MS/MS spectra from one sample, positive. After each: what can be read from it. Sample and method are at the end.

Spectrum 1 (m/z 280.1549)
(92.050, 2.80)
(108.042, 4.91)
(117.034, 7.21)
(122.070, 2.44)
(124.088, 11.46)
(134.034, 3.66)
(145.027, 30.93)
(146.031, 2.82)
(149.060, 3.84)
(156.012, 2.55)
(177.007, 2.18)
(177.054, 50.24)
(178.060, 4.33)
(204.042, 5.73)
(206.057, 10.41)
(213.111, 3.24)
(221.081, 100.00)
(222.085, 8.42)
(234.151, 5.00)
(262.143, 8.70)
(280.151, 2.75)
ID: [M]+ of C15H22NO4, probably Feruloylcholine, COc1cc(C=CC(=O)OCC[N+](C)(C)C)ccc1O. Class: Cinnamic acids and derivatives. Elutes at 2.8 min.
Annotated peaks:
- 117.034 C8H5O+
- 145.027 C9H5O2+
- 177.054 C10H9O3+ feruloyl acylium
- 206.057 C11H10O4+•
- 221.081 C12H13O4+ (*CCOC(=O)C=Cc1ccc(O)c(OC)c1)
- 262.143 C15H20NO3+
- 280.151 precursor
Chance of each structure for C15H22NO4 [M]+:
- Feruloylcholine, COc1cc(C=CC(=O)OCC[N+](C)(C)C)ccc1O 0.76
- COc1ccc(C=CC(=O)OCC[N+](C)(C)C)cc1O 0.05
- something else 0.19

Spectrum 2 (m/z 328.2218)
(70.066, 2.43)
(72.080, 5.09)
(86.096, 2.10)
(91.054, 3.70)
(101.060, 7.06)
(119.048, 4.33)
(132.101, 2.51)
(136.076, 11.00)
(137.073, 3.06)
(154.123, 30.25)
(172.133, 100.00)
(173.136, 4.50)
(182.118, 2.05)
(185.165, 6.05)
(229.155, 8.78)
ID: Small ions: 172.133 C9H18NO2+, 154.123 C9H16NO+, 136.076 C8H10NO+, 72.080 C4H10N+. No confident formula. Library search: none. Elutes at 3.1 min.

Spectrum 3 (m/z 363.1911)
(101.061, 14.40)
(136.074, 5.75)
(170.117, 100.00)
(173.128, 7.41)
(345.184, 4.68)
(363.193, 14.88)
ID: Small ions: 170.117 C9H16NO2+. Ranked ion formulas (unconfirmed): C19H27N2O5+ (score 0.39, explains 60%). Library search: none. Elutes at 3.2 min.

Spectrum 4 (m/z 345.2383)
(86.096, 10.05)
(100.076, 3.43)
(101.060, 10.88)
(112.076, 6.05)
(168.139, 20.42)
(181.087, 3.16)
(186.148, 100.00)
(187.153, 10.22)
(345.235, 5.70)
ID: C17H33N2O5+; most likely C17H32N2O5 as [M+H]+. No structure assigned. Class: Carboxylic acids and derivatives. Elutes at 3.3 min.
Annotated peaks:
- 86.096 C5H12N+
- 101.060 C5H9O2+
- 112.076 C6H10NO+
- 168.139 C10H18NO+
- 186.148 C10H20NO2+
- 345.235 precursor

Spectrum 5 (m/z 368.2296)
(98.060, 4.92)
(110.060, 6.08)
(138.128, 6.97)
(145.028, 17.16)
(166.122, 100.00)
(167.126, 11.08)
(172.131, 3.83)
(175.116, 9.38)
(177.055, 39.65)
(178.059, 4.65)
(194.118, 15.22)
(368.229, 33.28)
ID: Ion formula probably C17H30N5O4+. Elutes at 3.4 min.
Annotated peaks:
- 98.060 C5H8NO+
- 110.060 C6H8NO+
- 138.128 C9H16N+
- 145.028 C9H5O2+
- 166.122 C10H16NO+
- 177.055 C10H9O3+
- 194.118 C11H16NO2+
- 368.229 precursor
Chance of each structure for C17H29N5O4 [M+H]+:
- N=C(N)NCCCC(NC(=O)CN1CC2(CCCCC2)CC1=O)C(=O)O (in silico) 0.16
- something else 0.84

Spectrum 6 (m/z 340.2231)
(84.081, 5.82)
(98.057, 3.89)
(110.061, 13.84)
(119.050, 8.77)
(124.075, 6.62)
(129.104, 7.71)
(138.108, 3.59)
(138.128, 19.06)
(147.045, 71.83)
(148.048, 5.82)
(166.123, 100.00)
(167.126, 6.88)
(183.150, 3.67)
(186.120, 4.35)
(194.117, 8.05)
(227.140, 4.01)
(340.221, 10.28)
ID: Small ions: 166.123 C10H16NO+, 138.128 C9H16N+, 110.061 C6H8NO+, 84.081 C5H10N+. No confident formula. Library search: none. Elutes at 3.4 min.

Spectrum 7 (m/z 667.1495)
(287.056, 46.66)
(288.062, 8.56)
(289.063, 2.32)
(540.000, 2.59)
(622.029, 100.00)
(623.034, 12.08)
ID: The ion is C29H31O18+. This scan alone may not settle the call. Much of the strong signal is not assigned to this ion. Elutes at 4.0 min.

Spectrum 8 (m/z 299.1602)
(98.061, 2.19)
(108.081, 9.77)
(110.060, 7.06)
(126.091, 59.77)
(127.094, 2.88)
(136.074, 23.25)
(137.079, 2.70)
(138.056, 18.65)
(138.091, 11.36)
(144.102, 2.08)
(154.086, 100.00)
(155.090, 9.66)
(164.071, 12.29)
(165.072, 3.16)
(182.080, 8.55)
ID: Ranked ion formulas (unconfirmed): C14H23N2O5+ (score 0.62, explains 56%). The first would be C14H22N2O5 as [M+H]+. Assuming C14H23N2O5+: fragment formulas: 164.071 C9H10NO2+, 154.086 C8H12NO2+, 138.091 C8H12NO+, 138.056 C7H8NO2+, 126.091 C7H12NO+, 110.060 C6H8NO+, 108.081 C7H10N+. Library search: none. Elutes at 4.1 min.

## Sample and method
Source given for the study: food metagenome
MS platform: maXis
Preparation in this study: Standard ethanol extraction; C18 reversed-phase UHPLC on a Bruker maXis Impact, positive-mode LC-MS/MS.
Study design: Untargeted metabolomics of diverse complex food samples, including condiments, sauces, spices and sweeteners, extracted with ethanol. The study is a survey of food chemistry with no designed group comparison.
Sample metadata: extract: ethanol; material: chicken flavor ramen seasoning; method: C18 RP-UHPLC, positive mode, maXis Impact
Study: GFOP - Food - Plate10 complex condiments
Keywords: Global FoodOmics, GFOP, food, complex, condiment, metabolome
Repository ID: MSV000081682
